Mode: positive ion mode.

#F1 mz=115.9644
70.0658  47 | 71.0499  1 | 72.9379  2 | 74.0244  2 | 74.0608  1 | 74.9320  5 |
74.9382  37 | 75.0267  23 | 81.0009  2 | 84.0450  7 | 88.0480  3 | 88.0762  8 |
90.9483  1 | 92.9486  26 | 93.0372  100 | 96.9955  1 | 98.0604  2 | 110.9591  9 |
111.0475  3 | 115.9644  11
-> No confident formula. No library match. RT = 7.2 min

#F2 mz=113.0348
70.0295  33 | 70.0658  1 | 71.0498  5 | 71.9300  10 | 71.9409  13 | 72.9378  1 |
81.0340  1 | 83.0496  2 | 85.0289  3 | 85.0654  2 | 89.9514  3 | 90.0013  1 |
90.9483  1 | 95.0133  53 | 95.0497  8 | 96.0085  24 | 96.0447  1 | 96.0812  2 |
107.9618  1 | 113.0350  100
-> Ion formula C4H5N2O2+; adduct and structure open. RT = 6.1 min

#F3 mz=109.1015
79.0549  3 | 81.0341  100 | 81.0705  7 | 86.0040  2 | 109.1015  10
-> Best ion formula, uncertain: C8H13+. The call may need more than this one scan. Some main peaks are unassigned, so the spectrum may be mixed. RT = 6.2 min

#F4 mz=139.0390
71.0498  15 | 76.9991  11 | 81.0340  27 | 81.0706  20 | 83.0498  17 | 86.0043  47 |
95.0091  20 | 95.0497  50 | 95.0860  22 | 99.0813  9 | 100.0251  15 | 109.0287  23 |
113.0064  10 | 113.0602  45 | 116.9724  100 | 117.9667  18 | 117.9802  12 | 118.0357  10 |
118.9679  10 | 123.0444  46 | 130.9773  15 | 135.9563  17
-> Ion C7H7O3+, likely [M+H]+ of C7H6O3; structure open. Some main peaks are unassigned, so the spectrum may be mixed. RT = 5.9 min

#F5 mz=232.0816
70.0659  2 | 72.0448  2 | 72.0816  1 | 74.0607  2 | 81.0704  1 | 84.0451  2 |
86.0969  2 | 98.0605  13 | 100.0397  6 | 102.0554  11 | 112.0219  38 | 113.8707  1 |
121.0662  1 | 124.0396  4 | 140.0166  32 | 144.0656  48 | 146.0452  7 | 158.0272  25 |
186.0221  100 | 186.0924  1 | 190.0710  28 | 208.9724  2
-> Neutral losses: C2H2O to 190.0710. Small ions: 146.0452 C5H8NO4+, 144.0656 C6H10NO3+, 102.0554 C4H8NO2+, 100.0397 C4H6NO2+, 98.0605 C5H8NO+. No confident formula. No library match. RT = 7.4 min

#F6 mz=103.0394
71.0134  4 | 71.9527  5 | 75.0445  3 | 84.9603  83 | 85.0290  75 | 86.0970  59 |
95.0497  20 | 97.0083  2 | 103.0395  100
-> Neutral losses: H2O to 85.0290. Small ions: 85.0290 C4H5O2+. No confident formula. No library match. RT = 7.1 min

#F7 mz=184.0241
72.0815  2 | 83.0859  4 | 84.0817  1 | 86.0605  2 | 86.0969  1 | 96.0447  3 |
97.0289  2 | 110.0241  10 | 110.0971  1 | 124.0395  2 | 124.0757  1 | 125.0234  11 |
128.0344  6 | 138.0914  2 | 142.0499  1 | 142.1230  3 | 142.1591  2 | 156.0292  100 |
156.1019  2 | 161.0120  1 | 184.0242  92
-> Ion C7H6NO5+, likely [M+H]+ of C7H5NO5; structure open. RT = 6.0 min.
Assigned peaks: 110.0241 = C5H4NO2+ (loss of C2H2O3); 125.0234 = C6H5O3+ (loss of CHNO2); 128.0344 = C5H6NO3+ (loss of C2O2); 156.0292 = C6H6NO4+ (loss of CO); 184.0242 = C7H6NO5+ precursor
Chance of each structure for C7H5NO5 [M+H]+: Chelidamic acid, O=C(O)c1cc(=O)cc(C(=O)O)[nH]1 (12%); 6-formyloxy-4-oxo-1H-pyridine-2-carboxylic acid, O=COc1cc(=O)cc(C(=O)O)[nH]1 (4%); Enaminomycin A, NC1=C(C(=O)O)C(=O)C2OC2C1=O (4%); other (80%)

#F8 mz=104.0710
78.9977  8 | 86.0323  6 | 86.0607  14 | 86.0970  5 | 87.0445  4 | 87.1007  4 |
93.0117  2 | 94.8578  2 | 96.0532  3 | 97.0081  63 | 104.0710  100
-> Ion C4H10NO2+, likely [M+H]+ of C4H9NO2; structure open. RT = 5.9 min

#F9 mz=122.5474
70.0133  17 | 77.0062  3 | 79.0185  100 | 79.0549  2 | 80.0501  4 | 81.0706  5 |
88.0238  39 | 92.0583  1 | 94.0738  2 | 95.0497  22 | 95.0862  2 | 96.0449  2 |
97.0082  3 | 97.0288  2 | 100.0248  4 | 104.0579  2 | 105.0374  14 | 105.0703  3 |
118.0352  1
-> No confident formula. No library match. RT = 7.5 min

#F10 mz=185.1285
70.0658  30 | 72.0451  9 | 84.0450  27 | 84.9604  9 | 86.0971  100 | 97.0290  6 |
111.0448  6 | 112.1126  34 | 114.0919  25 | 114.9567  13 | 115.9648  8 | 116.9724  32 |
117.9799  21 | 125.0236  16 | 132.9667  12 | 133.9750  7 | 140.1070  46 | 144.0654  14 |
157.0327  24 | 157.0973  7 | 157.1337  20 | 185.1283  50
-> Best ion formula, uncertain: C9H17N2O2+. This ion alone may not settle the call. RT = 5.9 min.
Assigned peaks: 70.0658 = C4H8N+ (loss of C5H9NO2); 72.0451 = C3H6NO+ (loss of C6H11NO); 84.0450 = C4H6NO+ (loss of C5H11NO); 86.0971 = C5H12N+ (loss of C4H5NO2); 97.0290 = C5H5O2+ (loss of C4H12N2); 111.0448 = C6H7O2+ (loss of C3H10N2); 112.1126 = C7H14N+ (loss of C2H3NO2); 114.0919 = C6H12NO+ (loss of C3H5NO); 140.1070 = C8H14NO+ (loss of CH3NO); 157.0973 = C7H13N2O2+ (loss of C2H4); 157.1337 = C8H17N2O+ (loss of CO); 185.1283 = C9H17N2O2+ precursor

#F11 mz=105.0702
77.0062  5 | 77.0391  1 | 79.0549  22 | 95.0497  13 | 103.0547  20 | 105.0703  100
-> Ion formula C8H9+; adduct and structure open. RT = 6.0 min

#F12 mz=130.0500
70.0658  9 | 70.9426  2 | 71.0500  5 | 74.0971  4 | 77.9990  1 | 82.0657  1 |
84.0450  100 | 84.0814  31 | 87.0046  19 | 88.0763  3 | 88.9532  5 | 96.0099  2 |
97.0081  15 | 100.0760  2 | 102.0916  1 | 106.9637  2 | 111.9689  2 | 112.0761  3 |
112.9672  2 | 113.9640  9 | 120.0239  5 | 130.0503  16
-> Ion C5H8NO3+, likely [M+H]+ of C5H7NO3; structure open. RT = 7.4 min.
Assigned peaks: 71.0500 = C4H7O+ (loss of CHNO2); 84.0450 = C4H6NO+ (loss of CH2O2); 130.0503 = C5H8NO3+ precursor
Chance of each structure: Pyroglutamic acid, O=C1CCC(C(=O)O)N1 as [M+H]+ (11%); glutamic acid, NC(CCC(=O)O)C(=O)O as [M+H-H2O]+ (11%); 4-Oxoproline, O=C1CNC(C(=O)O)C1 as [M+H]+ (4%); other (74%)

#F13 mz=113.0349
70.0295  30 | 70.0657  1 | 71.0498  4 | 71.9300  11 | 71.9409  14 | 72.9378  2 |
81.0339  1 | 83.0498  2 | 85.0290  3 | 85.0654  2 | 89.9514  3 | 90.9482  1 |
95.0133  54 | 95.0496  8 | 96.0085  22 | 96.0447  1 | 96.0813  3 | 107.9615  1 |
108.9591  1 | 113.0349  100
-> Ion formula C4H5N2O2+; adduct and structure open. RT = 6.8 min

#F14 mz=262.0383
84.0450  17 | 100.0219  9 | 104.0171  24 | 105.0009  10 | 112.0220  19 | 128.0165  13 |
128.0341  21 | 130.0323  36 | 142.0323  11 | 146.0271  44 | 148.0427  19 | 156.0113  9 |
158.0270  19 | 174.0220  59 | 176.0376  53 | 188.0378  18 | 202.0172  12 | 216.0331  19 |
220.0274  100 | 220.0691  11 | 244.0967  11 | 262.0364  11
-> Best ion formula, uncertain: C9H12NO6S+. RT = 7.3 min.
Assigned peaks: 84.0450 = C4H6NO+ (loss of C5H6O5S); 100.0219 = C4H6NS+ (loss of C5H6O6); 104.0171 = C3H6NOS+ (loss of C6H6O5); 105.0009 = C3H5O2S+ (loss of C6H7NO4); 112.0220 = C5H6NS+ (loss of C4H6O6); 128.0165 = C5H6NOS+ (loss of C4H6O5); 128.0341 = C5H6NO3+ (loss of C4H6O3S); 130.0323 = C5H8NOS+ (loss of C4H4O5); 142.0323 = C6H8NOS+ (loss of C3H4O5); 146.0271 = C5H8NO2S+ (loss of C4H4O4); 148.0427 = C5H10NO2S+ (loss of C4H2O4); 156.0113 = C6H6NO2S+ (loss of C3H6O4); 158.0270 = C6H8NO2S+ (loss of C3H4O4); 174.0220 = C6H8NO3S+ (loss of C3H4O3); 176.0376 = C6H10NO3S+ (loss of C3H2O3); 188.0378 = C7H10NO3S+ (loss of C2H2O3); 202.0172 = C7H8NO4S+ (loss of C2H4O2); 216.0331 = C8H10NO4S+ (loss of CH2O2); 220.0274 = C7H10NO5S+ (loss of C2H2O); 262.0364 = C9H12NO6S+ precursor

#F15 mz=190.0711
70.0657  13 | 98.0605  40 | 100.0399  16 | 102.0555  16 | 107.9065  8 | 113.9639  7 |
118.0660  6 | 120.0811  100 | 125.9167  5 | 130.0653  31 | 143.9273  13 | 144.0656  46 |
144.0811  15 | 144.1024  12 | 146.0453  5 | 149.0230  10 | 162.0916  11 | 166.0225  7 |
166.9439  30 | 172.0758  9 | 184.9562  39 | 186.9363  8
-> Ion C7H12NO5+, likely [M+H]+ of C7H11NO5; structure open. Some main peaks are unassigned, so the spectrum may be mixed. RT = 6.2 min

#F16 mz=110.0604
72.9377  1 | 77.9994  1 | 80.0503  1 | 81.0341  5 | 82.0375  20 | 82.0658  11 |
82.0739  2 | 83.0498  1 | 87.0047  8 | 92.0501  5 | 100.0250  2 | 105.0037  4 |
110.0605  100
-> Ion C6H8NO+, likely [M+H]+ of C6H7NO; structure open. RT = 7.0 min

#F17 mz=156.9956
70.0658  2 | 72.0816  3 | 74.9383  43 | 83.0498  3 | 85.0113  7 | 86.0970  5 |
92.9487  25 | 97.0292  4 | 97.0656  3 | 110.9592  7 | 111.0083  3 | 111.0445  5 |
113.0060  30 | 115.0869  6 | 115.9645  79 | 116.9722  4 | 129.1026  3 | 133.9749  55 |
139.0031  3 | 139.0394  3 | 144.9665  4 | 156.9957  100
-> Neutral losses: CO2 to 113.0060. No confident formula. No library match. RT = 7.6 min

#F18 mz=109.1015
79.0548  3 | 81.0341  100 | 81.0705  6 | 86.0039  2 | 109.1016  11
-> Best ion formula, uncertain: C8H13+. May be an in-source fragment. Some main peaks are unassigned, so the spectrum may be mixed. RT = 5.8 min

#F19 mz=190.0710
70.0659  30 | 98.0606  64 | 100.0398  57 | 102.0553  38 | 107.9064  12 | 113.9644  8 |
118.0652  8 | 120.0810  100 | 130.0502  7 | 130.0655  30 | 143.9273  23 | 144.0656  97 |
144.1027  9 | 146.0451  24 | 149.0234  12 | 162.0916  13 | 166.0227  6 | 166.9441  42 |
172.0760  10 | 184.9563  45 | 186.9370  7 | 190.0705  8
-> Ion C7H12NO5+, likely [M+H]+ of C7H11NO5; structure open. Likely class: Carboxylic acids and derivatives. RT = 7.0 min.
Assigned peaks: 70.0659 = C4H8N+ (loss of C3H4O5); 98.0606 = C5H8NO+ (loss of C2H4O4); 100.0398 = C4H6NO2+ (loss of C3H6O3); 102.0553 = C4H8NO2+ (loss of C3H4O3); 130.0502 = C5H8NO3+ (loss of C2H4O2); 144.0656 = C6H10NO3+ (loss of CH2O2); 146.0451 = C5H8NO4+ (loss of C2H4O); 190.0705 = C7H12NO5+ precursor

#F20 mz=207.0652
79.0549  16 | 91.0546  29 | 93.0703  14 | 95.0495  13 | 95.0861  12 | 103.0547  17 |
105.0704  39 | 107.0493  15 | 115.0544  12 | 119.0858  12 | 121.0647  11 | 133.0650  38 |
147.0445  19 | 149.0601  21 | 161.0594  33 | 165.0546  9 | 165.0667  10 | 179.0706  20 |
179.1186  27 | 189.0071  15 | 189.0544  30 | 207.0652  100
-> Ion formula C11H11O4+; adduct and structure open. A better scan would help confirm this. RT = 6.1 min.
Assigned peaks: 79.0549 = C6H7+ (loss of C5H4O4); 91.0546 = C7H7+ (loss of C4H4O4); 93.0703 = C7H9+ (loss of C4H2O4); 95.0495 = C6H7O+ (loss of C5H4O3); 103.0547 = C8H7+ (loss of C3H4O4); 105.0704 = C8H9+ (loss of C3H2O4); 107.0493 = C7H7O+ (loss of C4H4O3); 115.0544 = C9H7+ (loss of C2H4O4); 119.0858 = C9H11+ (loss of C2O4); 121.0647 = C8H9O+ (loss of C3H2O3); 133.0650 = C9H9O+ (loss of C2H2O3); 147.0445 = C9H7O2+ (loss of C2H4O2); 149.0601 = C9H9O2+ (loss of C2H2O2); 161.0594 = C10H9O2+ (loss of CH2O2); 165.0546 = C9H9O3+ (loss of C2H2O); 179.0706 = C10H11O3+ (loss of CO); 189.0544 = C11H9O3+ (loss of H2O); 207.0652 = C11H11O4+ precursor

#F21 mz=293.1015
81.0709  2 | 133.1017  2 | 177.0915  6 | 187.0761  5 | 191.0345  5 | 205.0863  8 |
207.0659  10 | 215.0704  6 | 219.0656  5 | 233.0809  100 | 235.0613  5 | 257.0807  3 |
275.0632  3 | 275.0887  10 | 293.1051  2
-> [M+H]+ of C15H16O6; a weak lead is LL-Z1640-6, COc1cc(O)c2c(=O)oc(CC(O)CC(C)=O)cc2c1 or something close to it. RT = 7.0 min.
Assigned peaks: 177.0915 = C11H13O2+ (loss of C4H4O4); 187.0761 = C12H11O2+ (loss of C3H6O4); 191.0345 = C10H7O4+ (loss of C5H10O2); 205.0863 = C12H13O3+ (loss of C3H4O3); 207.0659 = C11H11O4+ (loss of C4H6O2); 215.0704 = C13H11O3+ (loss of C2H6O3); 219.0656 = C12H11O4+ (loss of C3H6O2); 233.0809 = C13H13O4+ (loss of C2H4O2); 235.0613 = C12H11O5+ (loss of C3H6O); 293.1051 = C15H17O6+ precursor
Chance of each structure for C15H16O6 [M+H]+: LL-Z1640-6, COc1cc(O)c2c(=O)oc(CC(O)CC(C)=O)cc2c1 (18%); Lunatinin C/D, CC(=O)CC(O)Cc1cc2cc(O)c(C)c(O)c2c(=O)o1 (10%); other (72%)

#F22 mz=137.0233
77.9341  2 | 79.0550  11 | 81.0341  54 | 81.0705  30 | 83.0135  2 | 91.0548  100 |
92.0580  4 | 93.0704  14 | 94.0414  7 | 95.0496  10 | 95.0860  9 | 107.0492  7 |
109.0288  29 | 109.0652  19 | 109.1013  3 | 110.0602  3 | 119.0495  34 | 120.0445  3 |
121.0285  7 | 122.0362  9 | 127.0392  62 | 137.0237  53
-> Ion formula C7H5O3+; adduct and structure open. RT = 5.8 min

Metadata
MS platform: Q Exactive
Sample metadata: run type: blank
Study: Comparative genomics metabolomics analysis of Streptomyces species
